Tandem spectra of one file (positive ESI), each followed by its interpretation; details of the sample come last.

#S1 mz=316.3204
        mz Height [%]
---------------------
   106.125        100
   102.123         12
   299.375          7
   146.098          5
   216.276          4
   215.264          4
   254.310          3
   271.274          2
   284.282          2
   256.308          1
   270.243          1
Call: Tentative composition C19H42NO2+. This scan alone may not settle the call. Much of the strong signal is not assigned to this ion. Retention 680 s.

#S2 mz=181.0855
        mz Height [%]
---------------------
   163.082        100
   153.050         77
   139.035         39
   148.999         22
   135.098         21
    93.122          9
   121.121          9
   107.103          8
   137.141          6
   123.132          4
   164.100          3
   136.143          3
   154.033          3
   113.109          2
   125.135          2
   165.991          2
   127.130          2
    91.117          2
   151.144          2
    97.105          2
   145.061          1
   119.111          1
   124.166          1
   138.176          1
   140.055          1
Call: Tentative composition C10H13O3+. This scan alone may not settle the call. Much of the strong signal is not assigned to this ion. Retention 680 s.

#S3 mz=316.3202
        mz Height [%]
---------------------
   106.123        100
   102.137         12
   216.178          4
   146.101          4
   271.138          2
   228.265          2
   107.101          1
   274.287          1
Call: Tentative composition C19H42NO2+. This scan alone may not settle the call. Much of the strong signal is not assigned to this ion. Retention 681 s.

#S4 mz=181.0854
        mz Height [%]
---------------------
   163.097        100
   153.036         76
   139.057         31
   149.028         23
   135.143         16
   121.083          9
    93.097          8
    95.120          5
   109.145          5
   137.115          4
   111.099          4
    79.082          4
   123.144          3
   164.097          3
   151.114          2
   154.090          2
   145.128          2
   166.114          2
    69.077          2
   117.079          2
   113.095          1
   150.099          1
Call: Tentative composition C10H13O3+. This scan alone may not settle the call. Much of the strong signal is not assigned to this ion. Retention 681 s.

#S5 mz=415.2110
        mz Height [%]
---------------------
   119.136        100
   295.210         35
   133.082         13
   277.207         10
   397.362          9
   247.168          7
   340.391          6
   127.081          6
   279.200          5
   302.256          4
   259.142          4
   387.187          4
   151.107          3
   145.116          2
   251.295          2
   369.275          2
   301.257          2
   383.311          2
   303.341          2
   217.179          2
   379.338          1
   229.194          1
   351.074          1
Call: Tentative composition C24H31O6+. This scan alone may not settle the call. Much of the strong signal is not assigned to this ion. Retention 681 s.

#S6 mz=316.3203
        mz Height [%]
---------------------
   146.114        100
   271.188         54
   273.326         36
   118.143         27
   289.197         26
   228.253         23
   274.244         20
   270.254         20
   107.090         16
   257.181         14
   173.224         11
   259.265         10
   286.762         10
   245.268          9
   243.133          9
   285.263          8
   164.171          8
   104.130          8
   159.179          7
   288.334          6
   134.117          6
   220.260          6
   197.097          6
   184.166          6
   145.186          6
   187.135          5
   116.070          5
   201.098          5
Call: Tentative composition C19H42NO2+. This scan alone may not settle the call. Much of the strong signal is not assigned to this ion. Retention 682 s.

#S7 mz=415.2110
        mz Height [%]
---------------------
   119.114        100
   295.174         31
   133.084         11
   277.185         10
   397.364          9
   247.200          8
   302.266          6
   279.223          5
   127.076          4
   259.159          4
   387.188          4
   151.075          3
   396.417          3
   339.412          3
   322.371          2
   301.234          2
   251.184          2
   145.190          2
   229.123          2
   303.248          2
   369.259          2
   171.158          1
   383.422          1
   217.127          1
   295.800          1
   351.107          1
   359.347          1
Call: Tentative composition C22H32NaO6+. This scan alone may not settle the call. Much of the strong signal is not assigned to this ion. Retention 682 s.

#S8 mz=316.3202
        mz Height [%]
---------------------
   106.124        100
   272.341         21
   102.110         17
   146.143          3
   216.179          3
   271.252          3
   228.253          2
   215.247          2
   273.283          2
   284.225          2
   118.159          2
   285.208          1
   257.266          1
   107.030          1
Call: Tentative composition C19H42NO2+. This scan alone may not settle the call. Much of the strong signal is not assigned to this ion. Retention 683 s.

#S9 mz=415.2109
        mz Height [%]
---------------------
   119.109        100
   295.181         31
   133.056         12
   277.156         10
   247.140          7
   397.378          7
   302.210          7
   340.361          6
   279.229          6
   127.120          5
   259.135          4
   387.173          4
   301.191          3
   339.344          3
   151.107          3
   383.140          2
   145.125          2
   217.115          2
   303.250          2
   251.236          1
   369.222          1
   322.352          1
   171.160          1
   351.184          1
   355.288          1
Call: Tentative composition C22H32NaO6+. This scan alone may not settle the call. Much of the strong signal is not assigned to this ion. Retention 683 s.

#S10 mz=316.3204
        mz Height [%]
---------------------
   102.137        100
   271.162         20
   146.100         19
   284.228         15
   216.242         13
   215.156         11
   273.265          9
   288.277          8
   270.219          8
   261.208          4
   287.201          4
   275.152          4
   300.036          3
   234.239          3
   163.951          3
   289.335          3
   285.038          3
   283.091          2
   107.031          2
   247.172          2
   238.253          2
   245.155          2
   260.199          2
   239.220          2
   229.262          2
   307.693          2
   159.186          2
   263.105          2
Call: Tentative composition C19H42NO2+. This scan alone may not settle the call. Much of the strong signal is not assigned to this ion. Retention 684 s.

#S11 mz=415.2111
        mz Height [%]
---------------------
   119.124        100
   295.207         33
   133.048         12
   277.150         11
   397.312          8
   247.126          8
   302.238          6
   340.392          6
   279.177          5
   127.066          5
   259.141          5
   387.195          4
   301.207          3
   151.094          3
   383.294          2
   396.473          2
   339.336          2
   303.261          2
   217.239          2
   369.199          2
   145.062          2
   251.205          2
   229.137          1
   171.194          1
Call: Tentative composition C24H31O6+. This scan alone may not settle the call. Much of the strong signal is not assigned to this ion. Retention 684 s.

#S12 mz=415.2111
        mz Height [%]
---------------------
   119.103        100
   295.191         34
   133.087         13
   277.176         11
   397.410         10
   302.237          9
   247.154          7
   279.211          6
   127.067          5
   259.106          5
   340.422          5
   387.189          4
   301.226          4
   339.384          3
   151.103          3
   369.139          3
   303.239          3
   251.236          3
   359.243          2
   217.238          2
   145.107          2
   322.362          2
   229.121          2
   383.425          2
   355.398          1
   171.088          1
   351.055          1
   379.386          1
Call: Tentative composition C22H32NaO6+. This scan alone may not settle the call. Much of the strong signal is not assigned to this ion. Retention 685 s.

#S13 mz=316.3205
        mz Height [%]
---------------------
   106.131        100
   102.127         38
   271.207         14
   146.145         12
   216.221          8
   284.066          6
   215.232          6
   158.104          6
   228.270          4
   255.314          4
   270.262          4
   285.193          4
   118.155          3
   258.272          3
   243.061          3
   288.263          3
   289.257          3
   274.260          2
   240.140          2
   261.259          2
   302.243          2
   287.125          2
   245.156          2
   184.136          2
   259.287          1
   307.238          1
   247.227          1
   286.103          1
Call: Tentative composition C19H42NO2+. This scan alone may not settle the call. Much of the strong signal is not assigned to this ion. Retention 685 s.

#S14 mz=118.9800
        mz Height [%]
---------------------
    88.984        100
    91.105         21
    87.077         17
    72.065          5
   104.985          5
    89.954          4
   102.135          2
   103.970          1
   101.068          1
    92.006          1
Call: Likely inorganic or metal-containing ion. This scan alone may not settle the call. Estimated probability 0.78. Retention 685 s.

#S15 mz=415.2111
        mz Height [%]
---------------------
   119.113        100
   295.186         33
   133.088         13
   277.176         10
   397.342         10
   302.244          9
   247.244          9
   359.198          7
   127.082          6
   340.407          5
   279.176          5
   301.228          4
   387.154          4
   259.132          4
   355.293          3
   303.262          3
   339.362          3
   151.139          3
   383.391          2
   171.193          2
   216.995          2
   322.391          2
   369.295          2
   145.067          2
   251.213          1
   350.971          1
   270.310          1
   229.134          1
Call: Tentative composition C22H32NaO6+. This scan alone may not settle the call. Much of the strong signal is not assigned to this ion. Retention 686 s.

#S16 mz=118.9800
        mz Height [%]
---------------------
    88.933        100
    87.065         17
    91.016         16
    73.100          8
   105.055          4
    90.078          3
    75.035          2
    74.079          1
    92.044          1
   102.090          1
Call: Likely inorganic or metal-containing ion. This scan alone may not settle the call. Estimated probability 0.78. Retention 686 s.

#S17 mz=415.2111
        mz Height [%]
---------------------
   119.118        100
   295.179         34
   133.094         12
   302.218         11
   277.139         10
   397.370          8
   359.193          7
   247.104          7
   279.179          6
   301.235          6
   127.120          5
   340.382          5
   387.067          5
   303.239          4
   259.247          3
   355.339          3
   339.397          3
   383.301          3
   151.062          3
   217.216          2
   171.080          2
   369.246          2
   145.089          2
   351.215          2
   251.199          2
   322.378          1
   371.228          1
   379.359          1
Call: Tentative composition C24H31O6+. This scan alone may not settle the call. Much of the strong signal is not assigned to this ion. Retention 687 s.

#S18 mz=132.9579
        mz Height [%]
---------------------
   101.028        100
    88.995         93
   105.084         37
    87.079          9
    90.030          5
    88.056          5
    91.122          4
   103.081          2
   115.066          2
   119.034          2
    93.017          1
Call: Likely inorganic or metal-containing ion. This scan alone may not settle the call. Estimated probability 0.56. Retention 687 s.

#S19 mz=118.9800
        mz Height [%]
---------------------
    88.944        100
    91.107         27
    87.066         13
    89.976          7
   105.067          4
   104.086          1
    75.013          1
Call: Likely inorganic or metal-containing ion. This scan alone may not settle the call. Estimated probability 0.78. Retention 687 s.

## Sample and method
Acquired on: LTQ Orbitrap Velos (Thermo Scientific)
Run type: pooled QC
Dataset: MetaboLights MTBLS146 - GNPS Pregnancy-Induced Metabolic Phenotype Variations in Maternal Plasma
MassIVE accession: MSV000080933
